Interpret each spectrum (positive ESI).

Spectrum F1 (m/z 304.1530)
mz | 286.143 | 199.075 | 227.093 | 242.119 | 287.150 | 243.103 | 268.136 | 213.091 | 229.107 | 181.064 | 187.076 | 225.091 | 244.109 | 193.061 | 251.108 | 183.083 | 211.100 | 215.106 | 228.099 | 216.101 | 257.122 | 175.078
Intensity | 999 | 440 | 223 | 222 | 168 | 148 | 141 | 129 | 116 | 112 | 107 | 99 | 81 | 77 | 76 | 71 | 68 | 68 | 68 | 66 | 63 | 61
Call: Mass differences fit H2O to 286.143. Ranked ion formulas (unconfirmed): C17H22NO4+ (44% of fragment height). If right, neutral C17H21NO4, [M+H]+. Assuming C17H22NO4+: fragment formulas: 286.143 C17H20NO3+, 216.101 C13H14NO2+, 215.106 C14H15O2+, 199.075 C13H11O2+. RT 53 s.

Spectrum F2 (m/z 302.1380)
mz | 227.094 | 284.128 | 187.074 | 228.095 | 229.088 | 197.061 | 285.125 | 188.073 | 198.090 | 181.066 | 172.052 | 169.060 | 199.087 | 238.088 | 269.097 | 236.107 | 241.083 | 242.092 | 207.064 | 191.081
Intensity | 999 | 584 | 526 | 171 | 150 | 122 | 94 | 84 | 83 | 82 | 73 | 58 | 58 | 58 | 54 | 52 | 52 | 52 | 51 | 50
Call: C17H20NO4+; most likely C17H19NO4 as [M+H]+. No structure assigned. Likely class: Phenanthrenes and derivatives. RT 93 s.
Peak assignments: 187.074 = C12H11O2+ (C5H9NO2 lost); 198.090 = C13H12NO+ (C4H8O3 lost); 207.064 = C11H11O4+ (C6H9N lost); 227.094 = C14H13NO2+•; 229.088 = C17H11N+•; 236.107 = C16H14NO+ (CH6O3 lost); 284.128 = C17H18NO3+ (H2O lost)
Structure candidates for C17H19NO4 [M+H]+, most likely first: Noroxycodone, COc1ccc2c3c1OC1C(=O)CCC4(O)C(C2)NCCC314, p=0.30; COc1ccc2c3c1OC1C(=O)CCC4(O)C(C)NC2CC314, p=0.09; COc1ccc2c3c1OC1C(=O)CCC4C(NCCC314)C2O, p=0.09; COc1ccc2c3c1OC1CCC(=O)C4(O)C(C2)NCCC314, p=0.08; CN1CCC23c4c5ccc(O)c4CC1C2(O)CCC(=O)C3O5, p=0.05; other, p=0.39

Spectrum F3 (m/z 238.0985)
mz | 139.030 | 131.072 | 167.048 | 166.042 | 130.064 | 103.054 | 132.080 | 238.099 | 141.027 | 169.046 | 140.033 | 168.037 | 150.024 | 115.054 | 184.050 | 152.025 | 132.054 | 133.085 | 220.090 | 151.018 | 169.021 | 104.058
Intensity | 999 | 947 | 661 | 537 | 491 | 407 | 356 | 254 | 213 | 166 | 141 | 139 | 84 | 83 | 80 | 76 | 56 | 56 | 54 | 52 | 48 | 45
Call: The ion is C13H17ClNO+. RT 180 s.
Peak assignments: 103.054 = C8H7+ (C5H10ClNO lost); 115.054 = C9H7+ (C4H10ClNO lost); 130.064 = C9H8N+ (C4H9ClO lost); 131.072 = C9H9N+•; 132.080 = C9H10N+ (C4H7ClO lost); 139.030 = C8H8Cl+ (C5H9NO lost); 152.025 = C8H7ClN+ (C5H10O lost); 166.042 = C9H9ClN+ (C4H8O lost); 167.048 = C9H10ClN+•; 238.099 = C13H17ClNO+ (precursor)
Structure candidates for C13H18ClNO2 [M+H-H2O]+, most likely first: Radafaxine, CC1NC(C)(C)COC1(O)c1cccc(Cl)c1, p=0.30; hydroxybupropion, CC(NC(C)(C)CO)C(=O)c1cccc(Cl)c1, p=0.21; other, p=0.49

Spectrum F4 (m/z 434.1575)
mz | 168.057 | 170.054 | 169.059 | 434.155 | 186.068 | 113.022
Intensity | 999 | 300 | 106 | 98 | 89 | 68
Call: C19H29ClNO8+; most likely C19H28ClNO8 as [M+H]+. No structure assigned. RT 185 s.
Peak assignments: 113.022 = C5H5O3+; 168.057 = C9H11ClN+; 186.068 = C9H13ClNO+; 434.155 = C19H29ClNO8+ (precursor)

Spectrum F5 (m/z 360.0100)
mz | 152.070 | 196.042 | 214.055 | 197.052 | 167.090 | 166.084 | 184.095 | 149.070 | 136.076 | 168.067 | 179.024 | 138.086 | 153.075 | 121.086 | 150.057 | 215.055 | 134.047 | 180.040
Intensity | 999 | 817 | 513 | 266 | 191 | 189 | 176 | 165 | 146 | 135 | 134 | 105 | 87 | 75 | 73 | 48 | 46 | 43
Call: Reads as metal adduct ion. RT 188 s.

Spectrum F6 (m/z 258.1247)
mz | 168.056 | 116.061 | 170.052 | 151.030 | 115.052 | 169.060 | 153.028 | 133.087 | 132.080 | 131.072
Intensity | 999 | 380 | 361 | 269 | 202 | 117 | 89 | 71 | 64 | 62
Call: C13H21ClNO2+; most likely C13H20ClNO2 as [M+H]+. No structure assigned. A better scan would help confirm this. RT 191 s.
Peak assignments: 116.061 = C9H8+•; 132.080 = C9H10N+ (C4H11ClO2 lost); 168.056 = C9H11ClN+ (C4H10O2 lost)
Structure candidates for C13H20ClNO2 [M+H]+, most likely first: CC(NC(C)(C)C)C(O)c1ccc(O)c(Cl)c1, p=0.19; other, p=0.81

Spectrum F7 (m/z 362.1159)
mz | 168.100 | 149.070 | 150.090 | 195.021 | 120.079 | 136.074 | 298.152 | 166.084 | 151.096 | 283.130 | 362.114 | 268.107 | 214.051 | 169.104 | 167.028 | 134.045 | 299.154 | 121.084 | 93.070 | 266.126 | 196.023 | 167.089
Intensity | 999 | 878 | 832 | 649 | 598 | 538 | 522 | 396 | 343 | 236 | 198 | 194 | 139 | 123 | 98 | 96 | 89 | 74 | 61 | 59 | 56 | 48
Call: C17H19N3O4S, seen as [M+H]+; assigned to Omeprazole sulfone, COc1ccc2nc(S(=O)(=O)Cc3ncc(C)c(OC)c3C)[nH]c2c1. Likely class: Benzimidazoles. RT 231 s.
Peak assignments: 93.070 = C7H9+; 136.074 = C8H10NO+ from *c1ncc(C)c(OC)c1C; 149.070 = C8H9N2O+ from *c1nc2ccc(OC)cc2[nH]1; 150.090 = C9H12NO+ from *Cc1ncc(C)c(OC)c1C; 167.028 = C7H7N2OS+ (C10H13NO3 lost); 195.021 = C8H7N2O2S+ (C9H13NO2 lost); 268.107 = C15H14N3O2+ (C2H6O2S lost); 283.130 = C16H17N3O2+•; 362.114 = C17H20N3O4S+ (precursor)
Structure candidates for C17H19N3O4S [M+H]+, most likely first: Omeprazole sulfone, COc1ccc2nc(S(=O)(=O)Cc3ncc(C)c(OC)c3C)[nH]c2c1, p=0.93; other, p=0.07

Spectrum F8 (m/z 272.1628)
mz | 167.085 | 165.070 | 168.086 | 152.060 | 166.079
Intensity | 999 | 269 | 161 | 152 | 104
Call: Ranked ion formulas (unconfirmed): C17H22NO2+ (40% of fragment height). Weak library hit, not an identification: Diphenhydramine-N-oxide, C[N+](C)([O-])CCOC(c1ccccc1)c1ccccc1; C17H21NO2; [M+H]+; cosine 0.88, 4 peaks. RT 254 s.

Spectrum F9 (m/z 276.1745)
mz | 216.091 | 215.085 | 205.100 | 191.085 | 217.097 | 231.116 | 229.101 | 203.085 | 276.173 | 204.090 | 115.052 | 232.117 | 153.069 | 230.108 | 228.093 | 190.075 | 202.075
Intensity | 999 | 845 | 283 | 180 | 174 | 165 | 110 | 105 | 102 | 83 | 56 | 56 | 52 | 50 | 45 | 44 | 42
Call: The ion is C20H22N+. RT 268 s.

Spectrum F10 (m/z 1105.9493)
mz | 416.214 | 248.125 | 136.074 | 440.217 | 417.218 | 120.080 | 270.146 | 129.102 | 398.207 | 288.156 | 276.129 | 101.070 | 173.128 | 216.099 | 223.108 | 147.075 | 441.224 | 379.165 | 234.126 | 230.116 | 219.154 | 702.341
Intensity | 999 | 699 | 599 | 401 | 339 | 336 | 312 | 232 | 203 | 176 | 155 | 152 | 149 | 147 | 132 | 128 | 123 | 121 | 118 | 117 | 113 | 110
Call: Fragments with one fitting formula: 129.102 C6H13N2O+, 120.080 C8H10N+, 101.070 C4H9N2O+. Commonly read as 120.080 (phenylalanine immonium), though other structures fit. RT 336 s.

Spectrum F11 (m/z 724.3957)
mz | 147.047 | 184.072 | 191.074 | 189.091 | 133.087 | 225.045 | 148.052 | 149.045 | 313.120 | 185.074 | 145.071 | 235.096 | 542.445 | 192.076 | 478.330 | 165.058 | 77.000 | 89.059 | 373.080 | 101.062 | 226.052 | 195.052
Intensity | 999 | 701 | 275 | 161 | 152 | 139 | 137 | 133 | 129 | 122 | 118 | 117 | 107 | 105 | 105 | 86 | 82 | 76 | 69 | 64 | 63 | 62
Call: Fragments with one fitting formula: 149.045 C6H5N4O+, 89.059 C4H9O2+. RT 486 s.

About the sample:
Organism or sample type: Homo sapiens
MS platform: maXis
Material: plasma
Dataset: S aureus infection biomarkers
Keywords: GNPS, Metabolomics, plasma, human
